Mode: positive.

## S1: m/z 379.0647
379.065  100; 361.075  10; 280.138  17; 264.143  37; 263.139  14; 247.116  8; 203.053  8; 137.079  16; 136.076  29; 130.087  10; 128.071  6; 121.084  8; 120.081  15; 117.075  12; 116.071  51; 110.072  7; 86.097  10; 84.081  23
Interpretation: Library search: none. Formula: undetermined. Small ions: 136.076 C8H10NO+, 130.087 C6H12NO2+, 128.071 C6H10NO2+, 120.081 C8H10N+, 116.071 C5H10NO2+, 110.072 C5H8N3+, 86.097 C5H12N+, 84.081 C5H10N+. Commonly read as 136.076 (tyrosine immonium), 120.081 (phenylalanine immonium), 86.097 (leucine or isoleucine immonium), though other structures fit. RT 0.3 min.

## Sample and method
Species: Mus musculus
Mass spectrometer: Q Exactive
Treatment: iron-deficient diet
Diet phase: returned to normal diet
Time: day 12
Material: feces
Health: healthy
Extract: methanol-water (4:1)
Method: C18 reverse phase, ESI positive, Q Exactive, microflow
Dataset: 09182020 Mouse diet study microflow
Keywords: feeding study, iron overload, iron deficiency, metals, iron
